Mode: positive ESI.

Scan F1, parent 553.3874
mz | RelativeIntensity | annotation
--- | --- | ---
263.1941 | 65 | 
312.1663 | 35 | 
313.1783 | 1000 | C15H30NaO3S+
314.1800 | 172 | 
315.1795 | 49 | 
553.3858 | 260 | C30H58NaO5S+ precursor
C30H58NaO5S+; most likely C30H58O5S as [M+Na]+. No structure assigned. (p = 0.71). RT 8.8 min.
Candidates for C30H58O5S [M+Na]+, with the chance of each: Didodecyl 3,3'-sulphinylbispropionate, CCCCCCCCCCCCOC(=O)CC[S+]([O-])CCC(=O)OCCCCCCCCCCCC (0.37) | something else (0.63)

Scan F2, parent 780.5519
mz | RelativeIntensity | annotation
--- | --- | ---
146.9818 | 376 | C2H5NaO4P+
164.9939 | 38 | 
184.0730 | 1000 | 
575.5007 | 90 | 
576.5035 | 34 | 
597.4866 | 196 | 
598.4882 | 91 | 
721.4836 | 106 | 
722.4808 | 55 | 
780.5491 | 118 | C42H80NNaO8P+ precursor
Tentative composition C42H80NNaO8P+. Class: Glycerophospholipids. (p = 0.62). RT 8.5 min.

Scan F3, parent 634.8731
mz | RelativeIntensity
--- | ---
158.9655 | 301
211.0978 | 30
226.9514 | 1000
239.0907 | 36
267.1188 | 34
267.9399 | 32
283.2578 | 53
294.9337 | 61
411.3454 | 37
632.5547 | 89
Likely inorganic or metal-containing ion. (p = 0.80). RT 10.5 min.

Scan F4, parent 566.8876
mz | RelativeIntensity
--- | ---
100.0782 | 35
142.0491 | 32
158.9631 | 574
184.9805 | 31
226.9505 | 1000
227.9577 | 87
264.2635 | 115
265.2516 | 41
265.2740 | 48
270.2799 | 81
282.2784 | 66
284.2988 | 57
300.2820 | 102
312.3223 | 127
Probably not a sample metabolite as such: salt cluster ion, C8O8F12Na5+. A better scan would help confirm this. (p = 0.69). RT 10.0 min.

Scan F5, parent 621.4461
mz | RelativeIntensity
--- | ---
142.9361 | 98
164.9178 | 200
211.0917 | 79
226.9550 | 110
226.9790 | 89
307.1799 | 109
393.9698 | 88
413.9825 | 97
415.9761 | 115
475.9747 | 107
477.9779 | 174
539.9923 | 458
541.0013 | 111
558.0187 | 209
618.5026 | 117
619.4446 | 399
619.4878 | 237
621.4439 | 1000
Tentative composition C38H62NaO5+. Another ion of the same compound would help confirm this. Much of the strong signal is not assigned to this ion. RT 9.1 min.

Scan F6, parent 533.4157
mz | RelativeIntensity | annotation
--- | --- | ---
249.1453 | 1000 | C13H22NaO3+
250.1485 | 155 | 
533.4142 | 128 | C31H58NaO5+ precursor
C31H58NaO5+; most likely C31H58O5 as [M+Na]+. No structure assigned. (p = 0.70). RT 9.2 min.

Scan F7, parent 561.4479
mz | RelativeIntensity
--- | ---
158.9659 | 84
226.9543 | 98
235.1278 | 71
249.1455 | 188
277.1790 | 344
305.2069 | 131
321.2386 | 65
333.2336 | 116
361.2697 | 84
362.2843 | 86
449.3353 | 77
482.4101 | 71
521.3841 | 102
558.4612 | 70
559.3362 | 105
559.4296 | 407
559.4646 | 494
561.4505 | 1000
Tentative composition C33H62NaO5+. A better scan would help confirm this. RT 9.3 min.

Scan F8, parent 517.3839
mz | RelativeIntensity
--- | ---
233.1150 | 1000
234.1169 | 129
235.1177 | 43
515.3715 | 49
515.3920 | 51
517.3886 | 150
C30H54NaO5+; most likely C30H54O5 as [M+Na]+. No structure assigned. A better scan would help confirm this. (p = 0.82). RT 8.6 min.

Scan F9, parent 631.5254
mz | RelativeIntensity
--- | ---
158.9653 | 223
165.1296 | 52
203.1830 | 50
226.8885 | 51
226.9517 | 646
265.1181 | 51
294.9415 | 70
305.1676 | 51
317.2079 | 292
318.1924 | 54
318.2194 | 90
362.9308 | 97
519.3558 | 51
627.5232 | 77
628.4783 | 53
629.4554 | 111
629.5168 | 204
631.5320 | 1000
Likely inorganic or metal-containing ion. A better scan would help confirm this. (p = 0.78). RT 10.3 min.

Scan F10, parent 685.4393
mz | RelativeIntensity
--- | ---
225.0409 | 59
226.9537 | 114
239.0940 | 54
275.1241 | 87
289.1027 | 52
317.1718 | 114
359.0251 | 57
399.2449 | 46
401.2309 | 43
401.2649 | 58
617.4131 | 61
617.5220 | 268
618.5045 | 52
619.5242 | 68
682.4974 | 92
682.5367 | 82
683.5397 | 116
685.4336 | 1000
Likely siloxane background ion. A better scan would help confirm this. (p = 0.93). RT 10.3 min.

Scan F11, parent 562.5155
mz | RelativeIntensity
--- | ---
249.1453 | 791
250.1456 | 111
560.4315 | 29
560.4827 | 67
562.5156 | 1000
Tentative composition C36H68NO3+. A better scan would help confirm this. RT 9.6 min.

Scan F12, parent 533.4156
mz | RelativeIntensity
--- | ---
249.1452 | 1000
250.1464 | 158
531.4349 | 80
Candidate ion formulas, none certain: C28H57N2O7+, score 0.10. RT 9.2 min.

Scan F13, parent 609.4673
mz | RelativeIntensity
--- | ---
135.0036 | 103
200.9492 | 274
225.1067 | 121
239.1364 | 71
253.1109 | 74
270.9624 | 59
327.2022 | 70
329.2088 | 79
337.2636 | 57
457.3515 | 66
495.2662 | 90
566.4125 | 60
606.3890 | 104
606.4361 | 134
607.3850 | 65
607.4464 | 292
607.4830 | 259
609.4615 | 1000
Tentative composition C38H66KO3+. Another ion of the same compound would help confirm this. RT 9.3 min.

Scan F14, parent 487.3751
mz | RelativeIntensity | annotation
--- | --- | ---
455.3508 | 858 | C30H47O3+
456.3495 | 356 | 
457.3576 | 61 | 
485.3520 | 35 | 
487.3749 | 1000 | C31H51O4+ precursor
Tentative composition C31H51O4+. A better scan would help confirm this. (p = 0.74). RT 8.9 min.

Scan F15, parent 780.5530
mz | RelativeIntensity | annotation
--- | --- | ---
109.1044 | 34 | 
146.9823 | 314 | 
184.0734 | 1000 | 
200.9468 | 56 | 
226.9498 | 39 | 
337.1020 | 44 | 
575.5010 | 104 | 
576.4999 | 37 | 
597.4844 | 205 | 
598.4839 | 93 | 
721.4739 | 73 | C39H71NaO8P+
722.4844 | 48 | 
778.5663 | 34 | 
780.5527 | 110 | C42H80NNaO8P+ precursor
Tentative composition C42H80NNaO8P+. (p = 0.62). RT 9.1 min.

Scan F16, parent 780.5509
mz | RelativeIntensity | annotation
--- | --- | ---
146.9813 | 314 | C2H5NaO4P+
184.0729 | 1000 | 
575.5039 | 96 | 
576.5033 | 34 | 
597.4836 | 193 | 
598.4888 | 82 | 
721.4776 | 117 | C39H71NaO8P+
722.4821 | 39 | 
780.5502 | 104 | C42H80NNaO8P+ precursor
Tentative composition C42H80NNaO8P+. Class: Glycerophospholipids. (p = 0.62). RT 8.5 min.

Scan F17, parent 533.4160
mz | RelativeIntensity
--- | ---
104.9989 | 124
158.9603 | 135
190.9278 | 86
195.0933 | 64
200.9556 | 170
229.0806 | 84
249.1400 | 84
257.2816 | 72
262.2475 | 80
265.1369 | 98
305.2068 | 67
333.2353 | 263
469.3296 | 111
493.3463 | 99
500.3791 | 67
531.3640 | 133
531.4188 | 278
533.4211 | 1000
Tentative composition C31H58NaO5+. A better scan would help confirm this. RT 9.0 min.

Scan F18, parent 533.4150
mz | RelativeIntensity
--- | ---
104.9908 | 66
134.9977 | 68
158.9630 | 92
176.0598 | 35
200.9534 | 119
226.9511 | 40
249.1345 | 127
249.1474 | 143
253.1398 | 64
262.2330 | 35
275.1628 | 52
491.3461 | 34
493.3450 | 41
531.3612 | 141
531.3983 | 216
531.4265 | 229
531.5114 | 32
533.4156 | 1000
Tentative composition C31H58NaO5+. A better scan would help confirm this. RT 9.0 min.

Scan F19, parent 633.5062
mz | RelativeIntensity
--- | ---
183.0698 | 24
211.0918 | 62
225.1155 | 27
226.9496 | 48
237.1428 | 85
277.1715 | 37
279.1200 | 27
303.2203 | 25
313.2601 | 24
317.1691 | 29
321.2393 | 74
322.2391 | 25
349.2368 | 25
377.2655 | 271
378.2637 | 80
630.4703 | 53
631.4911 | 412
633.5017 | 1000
Ion formula C37H70NaO6+; adduct and structure open. A better scan would help confirm this. RT 9.2 min.

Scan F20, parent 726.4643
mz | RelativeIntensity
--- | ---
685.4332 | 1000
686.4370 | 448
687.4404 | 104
Tentative composition C32H74NO12P2+. Another ion of the same compound would help confirm this. RT 9.8 min.

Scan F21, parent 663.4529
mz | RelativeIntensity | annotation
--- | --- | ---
200.9523 | 77 | 
226.9589 | 71 | 
383.1393 | 133 | C22H24O4P+
439.2020 | 482 | C26H32O4P+
440.2129 | 145 | 
495.1537 | 80 | 
495.2638 | 1000 | C30H40O4P+
496.2637 | 282 | 
497.2686 | 170 | 
551.2559 | 80 | 
551.3267 | 651 | C34H48O4P+
552.3345 | 117 | 
607.3936 | 147 | C38H56O4P+
608.3907 | 161 | 
660.5201 | 69 | 
661.4511 | 76 | 
661.5094 | 325 | 
663.4539 | 99 | C42H64O4P+ precursor
[M+H]+ of C42H63O4P, probably Tris(2,4-di-tert-butylphenyl)phosphate, CC(C)(C)c1ccc(OP(=O)(Oc2ccc(C(C)(C)C)cc2C(C)(C)C)Oc2ccc(C(C)(C)C)cc2C(C)(C)C)c(C(C)(C)C)c1. Class: Organic phosphoric acids and derivatives. (p = 0.79). RT 9.8 min.
Candidates for C42H63O4P [M+H]+, with the chance of each: Tris(2,4-di-tert-butylphenyl)phosphate, CC(C)(C)c1ccc(OP(=O)(Oc2ccc(C(C)(C)C)cc2C(C)(C)C)Oc2ccc(C(C)(C)C)cc2C(C)(C)C)c(C(C)(C)C)c1 (0.79) | something else (0.21)

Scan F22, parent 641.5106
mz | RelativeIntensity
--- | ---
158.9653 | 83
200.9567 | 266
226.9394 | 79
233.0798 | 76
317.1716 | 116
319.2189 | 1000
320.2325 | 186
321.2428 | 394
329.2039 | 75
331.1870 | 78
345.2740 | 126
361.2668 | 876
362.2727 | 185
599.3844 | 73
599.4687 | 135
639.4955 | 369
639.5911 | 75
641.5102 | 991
Candidate ion formulas, none certain: C36H69N2O7+, score 0.12. RT 9.8 min.

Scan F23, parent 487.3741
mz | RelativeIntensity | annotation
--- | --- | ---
201.0914 | 27 | 
455.3484 | 880 | C30H47O3+
456.3484 | 222 | 
457.3492 | 50 | 
485.3319 | 31 | 
487.3745 | 1000 | C31H51O4+ precursor
Tentative composition C31H51O4+. A better scan would help confirm this. (p = 0.73). RT 8.9 min.

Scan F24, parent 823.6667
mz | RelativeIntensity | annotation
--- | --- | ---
146.9816 | 503 | C2H5NaO4P+
184.0723 | 854 | 
391.3176 | 77 | 
393.2928 | 49 | 
618.5980 | 48 | 
640.5029 | 104 | 
640.5947 | 1000 | 
641.5285 | 109 | 
641.5968 | 328 | 
642.6129 | 76 | 
764.4450 | 62 | 
764.4806 | 73 | 
764.5974 | 883 | C43H84NNaO6P+
765.4260 | 50 | 
765.4683 | 49 | 
765.5959 | 461 | 
766.6038 | 90 | C43H86NNaO6P+
823.6605 | 347 | C46H93N2NaO6P+ precursor
C46H93N2NaO6P+; most likely C46H93N2O6P as [M+Na]+. No structure assigned. (p = 0.86). RT 8.4 min.

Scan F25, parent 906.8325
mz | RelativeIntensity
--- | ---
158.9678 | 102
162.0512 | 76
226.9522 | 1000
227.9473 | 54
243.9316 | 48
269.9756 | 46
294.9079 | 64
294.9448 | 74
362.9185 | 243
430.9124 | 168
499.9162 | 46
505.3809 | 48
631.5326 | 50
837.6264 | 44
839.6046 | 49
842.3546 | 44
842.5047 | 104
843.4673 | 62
Probably not a sample metabolite as such: salt cluster ion, C13H13O26Na14+. A better scan would help confirm this. (p = 0.84). RT 10.6 min.

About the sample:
Source given for the study: animalia
Acquired on: maXis
Preparation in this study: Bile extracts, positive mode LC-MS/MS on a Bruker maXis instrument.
Material: bile
Method: positive mode LC-MS/MS, maXis
Dataset: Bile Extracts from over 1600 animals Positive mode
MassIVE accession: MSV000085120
